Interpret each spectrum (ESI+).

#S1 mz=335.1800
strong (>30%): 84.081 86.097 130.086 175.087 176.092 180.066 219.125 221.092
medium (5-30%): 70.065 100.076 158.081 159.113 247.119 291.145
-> Tentative formulas, best first: C14H27N2O7+, score 0.62. Top candidate: [M+H]+ of C14H26N2O7. If C14H27N2O7+: peaks explained: 291.145 C13H23O7+, 247.119 C11H19O6+, 221.092 C11H13N2O3+, 180.066 C9H10NO3+, 176.092 C7H14NO4+, 175.087 C10H11N2O+, 159.113 C7H15N2O2+, 158.081 C7H12NO3+, 130.086 C6H12NO2+, 100.076 C5H10NO+, 86.097 C5H12N+, 84.081 C5H10N+, 70.065 C4H8N+. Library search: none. Eluted at 1.0 min.

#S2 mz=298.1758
strong (>30%): 84.081 [C5H10N+] 209.129 [C11H17N2O2+ (C3H7NO2 lost)] 298.176 [C14H24N3O4+ (precursor)]
medium (5-30%): 70.065 [C4H8N+] 86.097 [C5H12N+] 122.071 [C6H8N3+] 222.076 226.155 [C11H20N3O2+ (C3H4O2 lost)] 236.139 [C12H18N3O2+ (C2H6O2 lost)] 236.176 [C13H22N3O+ (CH2O3 lost)] 252.171 [C13H22N3O2+ (CH2O2 lost)] 254.186 [C13H24N3O2+ (CO2 lost)] 264.086 280.165 [C14H22N3O3+ (H2O lost)]
-> Likely formula C14H23N3O4 ([M+H]+, ion C14H24N3O4+). (p = 0.83). Eluted at 1.0 min.

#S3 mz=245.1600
strong (>30%): 86.097 [C5H12N+] 114.066 [C4H8N3O+] 115.050 [C4H7N2O2+] 199.108 [C9H15N2O3+ (CH6N2 lost)] 217.075
medium (5-30%): 70.066 [C4H8N+] 72.081 [C4H10N+] 84.081 [C5H10N+] 85.065 [C5H9O+] 132.102 [C6H14NO2+] 181.098 [C9H13N2O2+ (CH8N2O lost)] 199.064 227.060 245.162 [C10H21N4O3+ (precursor)]
-> Best ion formula, uncertain: C10H21N4O3+. Likely class: Carboxylic acids and derivatives. (p = 0.72). Eluted at 1.0 min.

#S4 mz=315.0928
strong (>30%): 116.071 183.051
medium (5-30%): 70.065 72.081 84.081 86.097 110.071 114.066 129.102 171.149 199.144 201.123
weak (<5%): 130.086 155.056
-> Precursor loses C5H8O4 to 183.051. Low-mass fragments fit 116.071 C5H10NO2+, 86.097 C5H12N+, 84.081 C5H10N+, 72.081 C4H10N+, 70.065 C4H8N+. Possible markers: 84.081 (lysine or pipecolate immonium), 70.065 (proline immonium). Tentative formulas, best first: C11H15N4O7+, score 0.16. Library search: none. Eluted at 1.1 min.

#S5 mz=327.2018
strong (>30%): 70.065 [C4H8N+] 84.081 [C5H10N+] 86.097 [C5H12N+] 111.044 [C6H7O2+] 116.071 [C5H10NO2+] 127.039 [C6H7O3+] 180.113 [C9H14N3O+] 243.145 [C10H19N4O3+ (C5H8O lost)] 327.202 [C15H27N4O4+ (precursor)]
medium (5-30%): 130.086 [C6H12NO2+] 198.124 [C9H16N3O2+] 208.145 [C11H18N3O+] 213.123 [C10H17N2O3+] 309.181
-> Best ion formula, uncertain: C15H27N4O4+. This scan alone may not settle the call. (p = 0.74). Eluted at 1.1 min.

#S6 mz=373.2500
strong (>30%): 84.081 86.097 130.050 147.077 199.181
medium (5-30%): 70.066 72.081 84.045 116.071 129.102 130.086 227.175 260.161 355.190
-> Low-mass fragments fit 147.077 C5H11N2O3+, 130.050 C5H8NO3+, 116.071 C5H10NO2+, 86.097 C5H12N+, 84.081 C5H10N+, 84.045 C4H6NO+, 72.081 C4H10N+, 70.066 C4H8N+. Possible markers: 86.097 (leucine or isoleucine immonium), 84.081 (lysine or pipecolate immonium), 70.066 (proline immonium). Tentative formulas, best first: C22H33N2O3+, score 0.09. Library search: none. Eluted at 1.1 min.

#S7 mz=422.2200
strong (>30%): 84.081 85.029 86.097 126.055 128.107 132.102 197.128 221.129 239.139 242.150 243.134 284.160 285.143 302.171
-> Low-mass fragments fit 86.097 C5H12N+, 85.029 C4H5O2+, 84.081 C5H10N+. Possible markers: 86.097 (leucine or isoleucine immonium), 84.081 (lysine or pipecolate immonium). No confident formula. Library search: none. Eluted at 1.1 min.

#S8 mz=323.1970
strong (>30%): 84.081 [C5H10N+] 110.060 [C6H8NO+] 130.086 [C6H12NO2+] 323.196 [C17H27N2O4+ (precursor)]
medium (5-30%): 57.070 [C4H9+] 70.065 [C4H8N+] 72.081 [C4H10N+] 85.065 [C5H9O+] 86.097 [C5H12N+] 102.091 [C5H12NO+] 120.081 [C8H10N+] 207.113 [C11H15N2O2+] 214.144 [C11H20NO3+] 219.149 [C13H19N2O+]
-> Best ion formula, uncertain: C17H27N2O4+. (p = 0.73). Eluted at 1.1 min.

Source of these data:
Source: Homo sapiens
Instrument: Q Exactive
Sample metadata: material: feces; extract: ethanol-water (9:1); method: C18 positive ESI, Q Exactive; clinical group: healthy
Dataset: Amerindians UrbanizationGradient
